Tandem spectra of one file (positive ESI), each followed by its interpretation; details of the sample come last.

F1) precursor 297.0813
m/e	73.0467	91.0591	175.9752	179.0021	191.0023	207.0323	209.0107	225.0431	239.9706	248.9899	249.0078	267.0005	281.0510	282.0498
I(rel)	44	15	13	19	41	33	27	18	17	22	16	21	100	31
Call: Likely siloxane background ion. Eluted at 23.1 min.

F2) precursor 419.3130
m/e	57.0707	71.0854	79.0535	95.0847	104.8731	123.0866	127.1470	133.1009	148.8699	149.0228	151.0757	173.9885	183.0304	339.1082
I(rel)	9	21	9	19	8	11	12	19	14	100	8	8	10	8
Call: Likely formula C26H42O4 ([M+H]+, ion C26H43O4+). Likely class: Benzene and substituted derivatives. Eluted at 23.1 min.
Annotated peaks: 151.0757 C9H11O2+; 149.0228 C8H5O3+; 133.1009 C10H13+; 127.1470 C9H19+; 95.0847 C7H11+; 79.0535 C6H7+; 71.0854 C5H11+; 57.0707 C4H9+
Possible structures for C26H42O4 [M+H]+ (probability): Diisononyl phthalate, CC(C)CCCCCCOC(=O)c1ccccc1C(=O)OCCCCCCC(C)C (6%); Octyl decyl phthalate, CCCCCCCCCCOC(=O)c1ccccc1C(=O)OCCCCCCCC (4%); Maxacalcitol, C=C1C(=CC=C2CCCC3(C)C2CCC3C(C)OCCC(C)(C)O)CC(O)CC1O (3%); none of these (87%)

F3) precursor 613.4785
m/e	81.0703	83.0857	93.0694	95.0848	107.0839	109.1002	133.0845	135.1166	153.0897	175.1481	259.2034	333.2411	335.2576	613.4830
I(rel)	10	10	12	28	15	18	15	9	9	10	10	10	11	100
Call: Likely formula C39H64O5 ([M+H]+, ion C39H65O5+). Likely class: Glycerolipids. A better scan would help confirm this. Eluted at 23.3 min.
Annotated peaks: 613.4830 C39H65O5+ (precursor); 335.2576 C21H35O3+; 333.2411 C21H33O3+; 259.2034 C18H27O+; 175.1481 C13H19+; 153.0897 C9H13O2+; 135.1166 C10H15+; 109.1002 C8H13+; 95.0848 C7H11+; 93.0694 C7H9+; 83.0857 C6H11+; 81.0703 C6H9+

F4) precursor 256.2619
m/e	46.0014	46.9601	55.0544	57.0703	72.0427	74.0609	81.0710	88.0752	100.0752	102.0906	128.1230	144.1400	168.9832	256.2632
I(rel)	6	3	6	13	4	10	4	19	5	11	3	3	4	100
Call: Tentatively Palmitamide, CCCCCCCCCCCCCCCC(N)=O or a related isomer (C16H33NO, [M+H]+). Likely class: Fatty Acyls. Eluted at 23.3 min.
Annotated peaks: 256.2632 C16H34NO+ (precursor); 102.0906 C5H12NO+ loss of C11H22; 100.0752 C5H10NO+ loss of C11H24; 88.0752 C4H10NO+ loss of C12H24; 81.0710 C6H9+ loss of C10H25NO; 74.0609 C3H8NO+ loss of C13H26; 57.0703 C4H9+ loss of C12H25NO; 55.0544 C4H7+
Possible structures for C16H33NO [M+H]+ (probability): Palmitamide, CCCCCCCCCCCCCCCC(N)=O (26%); none of these (74%)

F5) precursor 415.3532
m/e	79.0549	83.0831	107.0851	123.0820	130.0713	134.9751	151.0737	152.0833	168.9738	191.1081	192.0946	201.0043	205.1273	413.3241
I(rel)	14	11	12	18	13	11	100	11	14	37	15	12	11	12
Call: Best ion formula, uncertain: C28H47O2+. A better scan would help confirm this. Some main peaks are unassigned, so the spectrum may be mixed. Eluted at 23.5 min.

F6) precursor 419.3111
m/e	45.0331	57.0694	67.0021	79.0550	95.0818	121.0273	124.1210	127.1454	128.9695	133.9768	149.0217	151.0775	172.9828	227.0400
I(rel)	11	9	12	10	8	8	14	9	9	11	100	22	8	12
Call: Best ion formula, uncertain: C26H43O4+. Some main peaks are unassigned, so the spectrum may be mixed. Eluted at 23.5 min.

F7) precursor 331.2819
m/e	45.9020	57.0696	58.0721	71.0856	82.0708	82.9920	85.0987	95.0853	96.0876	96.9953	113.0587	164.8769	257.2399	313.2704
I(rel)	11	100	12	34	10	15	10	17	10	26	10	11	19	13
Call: Likely formula C19H38O4 ([M+H]+, ion C19H39O4+). Eluted at 23.9 min.
Annotated peaks: 113.0587 C6H9O2+; 95.0853 C7H11+; 71.0856 C5H11+; 57.0696 C4H9+

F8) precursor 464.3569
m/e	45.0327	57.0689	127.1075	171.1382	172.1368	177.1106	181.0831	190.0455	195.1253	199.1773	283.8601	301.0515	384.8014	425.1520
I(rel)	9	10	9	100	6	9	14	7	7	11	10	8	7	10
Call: Best ion formula, uncertain: C24H50NO7+. Eluted at 24.1 min.
Annotated peaks: 171.1382 C10H19O2+; 57.0689 C4H9+; 45.0327 C2H5O+
Possible structures for C24H46O7 [M+NH4]+ (probability): Tetraethylene glycol di(2-ethylhexanoate), CCCCC(CC)C(=O)OCCOCCOCCOCCOC(=O)C(CC)CCCC (31%); CC(C)CCCCC(=O)OCCOCCOCCOCCOC(=O)CCCCC(C)C (7%); CCCCCCCC(=O)OCCOCCOCCOCCOC(=O)C(CC)CCCC (7%); 2-[2-[2-(2-octanoyloxyethoxy)ethoxy]ethoxy]ethyl octanoate, CCCCCCCC(=O)OCCOCCOCCOCCOC(=O)CCCCCCC (5%); none of these (50%)

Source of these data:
Sample origin: Nepenthes x ventrata
Mass spectrometer: Bruker Daltonics maXis series
Treatment: fed Drosophila melanogaster
Method: diluted 1:10 injection, positive mode
Time: 72 h
Material: pitcher tissue
Extract: polar (methanol buffer)
Project: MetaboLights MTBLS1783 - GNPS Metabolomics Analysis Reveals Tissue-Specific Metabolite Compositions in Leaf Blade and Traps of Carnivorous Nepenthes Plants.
